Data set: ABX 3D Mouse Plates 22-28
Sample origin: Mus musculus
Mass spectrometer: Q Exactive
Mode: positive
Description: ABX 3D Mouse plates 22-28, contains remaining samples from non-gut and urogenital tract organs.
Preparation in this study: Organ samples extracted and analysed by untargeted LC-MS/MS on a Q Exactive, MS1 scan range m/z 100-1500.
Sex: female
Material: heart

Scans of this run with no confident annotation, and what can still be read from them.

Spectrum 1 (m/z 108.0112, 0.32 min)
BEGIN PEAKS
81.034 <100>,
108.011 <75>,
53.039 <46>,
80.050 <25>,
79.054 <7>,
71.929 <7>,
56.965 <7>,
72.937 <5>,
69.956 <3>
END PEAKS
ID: The ion is C2H6NO2S+. This ion alone may not settle the call.

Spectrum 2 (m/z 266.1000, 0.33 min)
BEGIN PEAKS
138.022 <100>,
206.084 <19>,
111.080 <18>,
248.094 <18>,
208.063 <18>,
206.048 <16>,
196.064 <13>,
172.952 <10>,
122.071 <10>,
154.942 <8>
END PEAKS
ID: Small ions: 122.071 C6H8N3+, 111.080 C7H11O+.

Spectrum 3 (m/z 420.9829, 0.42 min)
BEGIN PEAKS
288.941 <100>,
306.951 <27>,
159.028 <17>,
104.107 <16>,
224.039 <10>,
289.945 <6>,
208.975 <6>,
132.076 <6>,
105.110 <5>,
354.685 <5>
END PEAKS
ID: Reads as inorganic or metal-containing ion.

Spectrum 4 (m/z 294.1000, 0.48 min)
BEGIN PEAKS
190.121 <100>,
178.016 <96> C5H8NO4S+,
130.977 <72>,
152.037 <69> C4H10NO3S+,
70.065 <32> C4H8N+,
120.081 <32> C8H10N+,
84.081 <32> C5H10N+,
130.050 <31> C5H8NO3+,
125.059 <27> C7H9O2+,
276.090 <25> C11H18NO5S+ loss of H2O
END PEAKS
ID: Ion formula probably C11H20NO6S+. A better scan would help confirm this.

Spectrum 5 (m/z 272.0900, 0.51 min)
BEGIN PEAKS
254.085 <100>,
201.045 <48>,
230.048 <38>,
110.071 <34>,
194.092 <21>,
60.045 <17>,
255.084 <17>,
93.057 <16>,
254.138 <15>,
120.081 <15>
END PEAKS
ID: Small ions: 120.081 C8H10N+, 110.071 C5H8N3+, 60.045 C2H6NO+. Often a marker: 120.081 (phenylalanine immonium), 110.071 (histidine immonium); isomers are possible.

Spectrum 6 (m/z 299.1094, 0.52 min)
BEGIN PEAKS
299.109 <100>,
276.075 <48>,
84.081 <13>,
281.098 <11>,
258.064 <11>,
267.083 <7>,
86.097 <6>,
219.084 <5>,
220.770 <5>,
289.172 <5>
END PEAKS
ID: Losses from the precursor: H2O to 281.098, CH4O to 267.083. Small ions: 86.097 C5H12N+, 84.081 C5H10N+. Often a marker: 84.081 (lysine or pipecolate immonium); isomers are possible.

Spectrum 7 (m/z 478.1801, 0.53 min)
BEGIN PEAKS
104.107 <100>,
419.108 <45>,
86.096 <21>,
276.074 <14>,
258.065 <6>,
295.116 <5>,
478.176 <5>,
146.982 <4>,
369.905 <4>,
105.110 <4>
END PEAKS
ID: Losses from the precursor: C3H9N to 419.108. Small ions: 104.107 C5H14NO+, 86.096 C5H12N+. Often a marker: 104.107 (choline), 86.096 (leucine or isoleucine immonium); isomers are possible. Formula candidates: C18H34NNaO10P+, score 0.45.

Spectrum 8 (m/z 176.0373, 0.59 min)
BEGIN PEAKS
176.037 <100> precursor,
94.065 <43> C6H8N+ loss of H2O3S,
96.044 <25> C5H6NO+ loss of CH4O2S,
130.065 <19>,
158.060 <17>,
70.065 <12> C4H8N+,
116.070 <10> C5H10NO2+ loss of COS,
60.056 <9>,
67.055 <4> C5H7+,
68.050 <4> C4H6N+
END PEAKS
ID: C6H10NO3S+; most likely C6H9NO3S as [M+H]+. No structure assigned.

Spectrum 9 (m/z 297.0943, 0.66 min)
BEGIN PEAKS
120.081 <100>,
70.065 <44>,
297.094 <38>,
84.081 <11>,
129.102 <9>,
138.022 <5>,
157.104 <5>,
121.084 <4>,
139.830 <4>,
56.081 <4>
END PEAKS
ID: Small ions: 129.102 C6H13N2O+, 120.081 C8H10N+, 84.081 C5H10N+, 70.065 C4H8N+. Often a marker: 120.081 (phenylalanine immonium), 70.065 (proline immonium); isomers are possible. Formula candidates: C10H13N6O5+, score 0.11.

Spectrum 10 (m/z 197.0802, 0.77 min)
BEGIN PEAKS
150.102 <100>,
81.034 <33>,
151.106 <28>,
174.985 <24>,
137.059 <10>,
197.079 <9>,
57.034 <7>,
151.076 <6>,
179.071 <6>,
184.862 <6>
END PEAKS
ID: Ion formula probably C10H13O4+. This ion alone may not settle the call. Much of the strong signal is not assigned to this ion.

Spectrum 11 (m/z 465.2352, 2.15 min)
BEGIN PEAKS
70.065 <100> C4H8N+,
120.080 <37> C8H10N+,
217.134 <27> C13H17N2O+,
199.107 <14> C9H15N2O3+,
171.113 <13> C8H15N2O2+,
318.166 <11> C13H24N3O6+,
203.102 <11> C8H15N2O4+,
283.017 <8>,
212.081 <7> C12H10N3O+,
130.165 <7>
END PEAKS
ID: C22H33N4O7+; most likely C22H32N4O7 as [M+H]+. No structure assigned. Class: Polypeptides. A better scan would help confirm this.
Structure candidates for C22H32N4O7 [M+H]+, most likely first: CC(O)C(NC(=O)C(NC(=O)C1CCCN1C(=O)C(N)Cc1ccccc1)C(C)O)C(=O)O (in silico): 17%; not listed: 83%

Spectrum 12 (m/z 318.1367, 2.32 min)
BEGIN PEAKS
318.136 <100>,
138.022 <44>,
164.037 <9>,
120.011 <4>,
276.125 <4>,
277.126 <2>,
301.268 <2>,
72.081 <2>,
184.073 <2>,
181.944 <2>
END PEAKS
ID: Formula candidates: C14H24NO5S+, score 0.48.

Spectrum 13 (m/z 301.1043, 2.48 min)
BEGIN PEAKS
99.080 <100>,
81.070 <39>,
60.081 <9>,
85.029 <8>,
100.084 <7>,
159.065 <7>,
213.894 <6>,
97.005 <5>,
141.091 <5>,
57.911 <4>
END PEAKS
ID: Formula candidates: C10H22O8P+, score 0.59; C15H18NaO5+, score 0.19. The first would be C10H21O8P as [M+H]+. If C10H22O8P+: fragments: 159.065 C7H11O4+, 141.091 C8H13O2+, 99.080 C6H11O+, 97.005 CH6O3P+, 85.029 C4H5O2+, 81.070 C6H9+.

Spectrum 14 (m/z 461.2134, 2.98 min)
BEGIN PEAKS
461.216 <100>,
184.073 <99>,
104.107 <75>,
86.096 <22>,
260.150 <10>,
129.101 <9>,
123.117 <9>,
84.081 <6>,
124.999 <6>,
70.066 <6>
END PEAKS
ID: Small ions: 123.117 C9H15+, 104.107 C5H14NO+, 86.096 C5H12N+, 84.081 C5H10N+, 70.066 C4H8N+. Often a marker: 104.107 (choline); isomers are possible.

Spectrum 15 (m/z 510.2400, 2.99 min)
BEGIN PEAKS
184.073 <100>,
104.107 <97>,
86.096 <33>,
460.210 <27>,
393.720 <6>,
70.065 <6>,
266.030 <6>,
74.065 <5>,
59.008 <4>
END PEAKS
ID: Small ions: 104.107 C5H14NO+, 86.096 C5H12N+, 70.065 C4H8N+. Often a marker: 104.107 (choline); isomers are possible. Formula candidates: C29H37NO5P+, score 0.14.

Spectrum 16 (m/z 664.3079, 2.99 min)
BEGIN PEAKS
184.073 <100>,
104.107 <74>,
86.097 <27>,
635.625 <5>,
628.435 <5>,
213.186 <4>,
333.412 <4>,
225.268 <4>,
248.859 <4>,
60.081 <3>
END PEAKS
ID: Small ions: 104.107 C5H14NO+, 86.097 C5H12N+. Often a marker: 104.107 (choline); isomers are possible. Formula candidates: C35H47NNaO10+, score 0.48.

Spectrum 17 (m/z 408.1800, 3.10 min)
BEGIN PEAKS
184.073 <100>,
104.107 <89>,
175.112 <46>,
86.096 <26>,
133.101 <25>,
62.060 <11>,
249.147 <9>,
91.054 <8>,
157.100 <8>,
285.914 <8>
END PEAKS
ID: Small ions: 133.101 C10H13+, 104.107 C5H14NO+, 91.054 C7H7+, 86.096 C5H12N+, 62.060 C2H8NO+. Often a marker: 104.107 (choline); isomers are possible.

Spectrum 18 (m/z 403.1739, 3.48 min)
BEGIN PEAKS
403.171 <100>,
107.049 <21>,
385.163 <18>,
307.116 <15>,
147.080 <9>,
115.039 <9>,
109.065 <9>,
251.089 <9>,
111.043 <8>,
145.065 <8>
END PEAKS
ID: Losses from the precursor: H2O to 385.163. Small ions: 115.039 C5H7O3+, 109.065 C7H9O+, 107.049 C7H7O+.

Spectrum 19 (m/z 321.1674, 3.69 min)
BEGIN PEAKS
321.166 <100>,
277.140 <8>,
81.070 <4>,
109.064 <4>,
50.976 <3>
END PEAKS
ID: Ion formula probably C16H26NaO5+. A better scan would help confirm this.

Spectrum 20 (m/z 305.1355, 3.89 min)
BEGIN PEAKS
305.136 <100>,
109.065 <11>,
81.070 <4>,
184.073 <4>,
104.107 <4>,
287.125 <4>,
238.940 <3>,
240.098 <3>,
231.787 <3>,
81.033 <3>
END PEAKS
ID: Losses from the precursor: H2O to 287.125. Small ions: 109.065 C7H9O+, 104.107 C5H14NO+, 81.070 C6H9+, 81.033 C5H5O+. Often a marker: 104.107 (choline); isomers are possible.

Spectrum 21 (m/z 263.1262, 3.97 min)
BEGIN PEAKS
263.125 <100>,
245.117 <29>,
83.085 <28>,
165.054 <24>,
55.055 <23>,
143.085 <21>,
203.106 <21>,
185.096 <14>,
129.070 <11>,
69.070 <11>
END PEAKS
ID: Losses from the precursor: H2O to 245.117, C2H4O2 to 203.106. Formula candidates: C15H19O4+, score 0.89. If C15H19O4+: fragment formulas: 245.117 C15H17O3+, 203.106 C13H15O2+, 185.096 C13H13O+, 165.054 C9H9O3+, 143.085 C11H11+, 129.070 C10H9+, 83.085 C6H11+, 69.070 C5H9+, 55.055 C4H7+.

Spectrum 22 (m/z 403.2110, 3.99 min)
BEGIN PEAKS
107.049 <100> C7H7O+,
109.065 <97> C7H9O+,
403.212 <84> precursor,
79.054 <56> C6H7+,
81.070 <46> C6H9+,
95.049 <42> C6H7O+,
173.096 <41> C12H13O+,
117.070 <41> C9H9+,
159.081 <39> C11H11O+,
115.039 <37> C5H7O3+
END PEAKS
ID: C23H31O6+; most likely C23H30O6 as [M+H]+. No structure assigned.
Structure candidates for C23H30O6 [M+H]+, most likely first: Fenprostalene, COC(=O)CCC=C=CCC1C(O)CC(O)C1C=CC(O)COc1ccccc1: 40%; COC(=O)CCCC(O)C(O)C=CC=CC=CC=CC(O)COc1ccccc1: 6%; not listed: 54%

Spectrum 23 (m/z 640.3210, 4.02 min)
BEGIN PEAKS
104.107 <100> C5H14NO+,
86.097 <29> C5H12N+,
457.254 <13> C25H38NaO6+,
581.249 <12> C27H43NaO10P+ loss of C3H9N,
184.073 <8>,
146.982 <7> C2H5NaO4P+,
105.110 <4>,
70.066 <3>,
238.245 <2>
END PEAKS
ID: A weak lead: PC 22:4;O2, C30H52NO10P, [M+Na]+. A better scan would help confirm this.

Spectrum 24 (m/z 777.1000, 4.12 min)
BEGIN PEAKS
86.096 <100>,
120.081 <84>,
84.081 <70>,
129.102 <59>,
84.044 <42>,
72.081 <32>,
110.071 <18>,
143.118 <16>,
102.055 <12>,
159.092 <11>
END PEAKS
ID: Small ions: 159.092 C10H11N2+, 143.118 C7H15N2O+, 129.102 C6H13N2O+, 120.081 C8H10N+, 110.071 C5H8N3+, 102.055 C4H8NO2+, 86.096 C5H12N+, 84.081 C5H10N+, 84.044 C4H6NO+, 72.081 C4H10N+. Often a marker: 120.081 (phenylalanine immonium), 110.071 (histidine immonium), 86.096 (leucine or isoleucine immonium); isomers are possible.

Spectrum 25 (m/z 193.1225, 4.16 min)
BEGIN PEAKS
135.044 <100> C8H7O2+ loss of C4H10,
193.122 <83> precursor,
133.101 <43> C10H13+ loss of C2H4O2,
58.066 <32>,
135.117 <31> C10H15+ loss of C2H2O2,
95.049 <29> C6H7O+ loss of C6H10O,
91.054 <28> C7H7+,
105.070 <27> C8H9+ loss of C4H8O2,
133.065 <25> C9H9O+ loss of C3H8O,
151.112 <24> C10H15O+ loss of C2H2O
END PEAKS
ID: [M+H-H2O]+ of C12H18O3; a weak lead is Jasmonic acid, CCC=CCC1C(=O)CCC1CC(=O)O or something close to it.
Structure candidates for C12H18O3 [M+H-H2O]+, most likely first: Jasmonic acid, CCC=CCC1C(=O)CCC1CC(=O)O: 27%; not listed: 73%

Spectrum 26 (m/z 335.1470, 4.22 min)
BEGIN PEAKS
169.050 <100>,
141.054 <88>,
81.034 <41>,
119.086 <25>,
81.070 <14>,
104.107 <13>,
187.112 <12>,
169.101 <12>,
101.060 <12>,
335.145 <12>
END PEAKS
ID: Small ions: 169.101 C13H13+, 169.050 C8H9O4+, 141.054 C7H9O3+, 119.086 C9H11+, 104.107 C5H14NO+, 101.060 C5H9O2+, 81.070 C6H9+, 81.034 C5H5O+.

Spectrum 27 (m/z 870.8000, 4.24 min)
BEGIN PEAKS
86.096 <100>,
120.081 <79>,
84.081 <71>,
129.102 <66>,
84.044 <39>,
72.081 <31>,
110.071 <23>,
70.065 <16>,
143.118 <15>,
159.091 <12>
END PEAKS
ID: Small ions: 159.091 C10H11N2+, 143.118 C7H15N2O+, 129.102 C6H13N2O+, 120.081 C8H10N+, 110.071 C5H8N3+, 86.096 C5H12N+, 84.081 C5H10N+, 84.044 C4H6NO+, 72.081 C4H10N+, 70.065 C4H8N+. Often a marker: 120.081 (phenylalanine immonium), 110.071 (histidine immonium), 86.096 (leucine or isoleucine immonium); isomers are possible.

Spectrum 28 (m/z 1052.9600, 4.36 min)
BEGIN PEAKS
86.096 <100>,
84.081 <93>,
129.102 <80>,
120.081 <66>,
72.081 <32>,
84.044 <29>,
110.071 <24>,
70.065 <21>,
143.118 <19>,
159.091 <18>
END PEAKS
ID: Small ions: 159.091 C10H11N2+, 143.118 C7H15N2O+, 129.102 C6H13N2O+, 120.081 C8H10N+, 110.071 C5H8N3+, 86.096 C5H12N+, 84.081 C5H10N+, 84.044 C4H6NO+, 72.081 C4H10N+, 70.065 C4H8N+. Often a marker: 159.091 (tryptophan immonium), 120.081 (phenylalanine immonium), 110.071 (histidine immonium); isomers are possible.

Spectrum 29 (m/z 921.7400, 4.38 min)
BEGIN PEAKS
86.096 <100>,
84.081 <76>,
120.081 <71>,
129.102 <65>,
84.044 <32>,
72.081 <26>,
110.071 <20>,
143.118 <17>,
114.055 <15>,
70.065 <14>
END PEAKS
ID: Small ions: 143.118 C7H15N2O+, 129.102 C6H13N2O+, 120.081 C8H10N+, 114.055 C5H8NO2+, 110.071 C5H8N3+, 86.096 C5H12N+, 84.081 C5H10N+, 84.044 C4H6NO+, 72.081 C4H10N+, 70.065 C4H8N+. Often a marker: 120.081 (phenylalanine immonium), 110.071 (histidine immonium), 86.096 (leucine or isoleucine immonium); isomers are possible.

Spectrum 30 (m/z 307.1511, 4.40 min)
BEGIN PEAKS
307.151 <100> precursor,
289.180 <11>,
95.085 <8> C7H11+,
95.049 <7> C6H7O+,
167.994 <7>,
131.085 <7> C10H11+,
91.054 <7> C7H7+,
117.070 <6> C9H9+,
107.086 <6> C8H11+,
79.054 <6> C6H7+
END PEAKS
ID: Ion formula probably C15H24NaO5+. This ion alone may not settle the call.

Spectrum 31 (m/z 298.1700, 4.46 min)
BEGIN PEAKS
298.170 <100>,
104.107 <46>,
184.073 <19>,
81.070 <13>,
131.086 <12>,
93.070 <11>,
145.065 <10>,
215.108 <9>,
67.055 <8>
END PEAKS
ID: Small ions: 131.086 C10H11+, 104.107 C5H14NO+, 93.070 C7H9+, 81.070 C6H9+, 67.055 C5H7+. Often a marker: 104.107 (choline); isomers are possible.

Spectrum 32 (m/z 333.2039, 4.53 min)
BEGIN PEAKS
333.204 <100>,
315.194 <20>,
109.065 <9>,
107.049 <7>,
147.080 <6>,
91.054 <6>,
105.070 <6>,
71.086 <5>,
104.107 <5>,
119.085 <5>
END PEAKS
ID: Losses from the precursor: H2O to 315.194. Small ions: 119.085 C9H11+, 109.065 C7H9O+, 107.049 C7H7O+, 105.070 C8H9+, 104.107 C5H14NO+, 91.054 C7H7+, 71.086 C5H11+. Often a marker: 104.107 (choline), 91.054 (benzyl or tropylium); isomers are possible.

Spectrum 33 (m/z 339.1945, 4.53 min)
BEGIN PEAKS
95.085 <100> C7H11+,
105.070 <91> C8H9+,
109.065 <88> C7H9O+,
131.086 <79> C10H11+,
81.070 <69> C6H9+,
81.034 <69> C5H5O+,
137.096 <66> C9H13O+,
197.096 <59> C14H13O+,
67.055 <57> C5H7+,
222.102 <55>
END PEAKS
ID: Ion formula probably C22H27O3+.

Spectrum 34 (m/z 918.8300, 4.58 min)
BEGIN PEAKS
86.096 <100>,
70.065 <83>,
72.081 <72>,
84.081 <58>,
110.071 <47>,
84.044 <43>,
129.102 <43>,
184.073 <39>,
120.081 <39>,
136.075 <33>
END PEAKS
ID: Small ions: 136.075 C8H10NO+, 129.102 C6H13N2O+, 120.081 C8H10N+, 110.071 C5H8N3+, 86.096 C5H12N+, 84.081 C5H10N+, 84.044 C4H6NO+, 72.081 C4H10N+, 70.065 C4H8N+. Often a marker: 136.075 (tyrosine immonium), 120.081 (phenylalanine immonium), 110.071 (histidine immonium); isomers are possible.
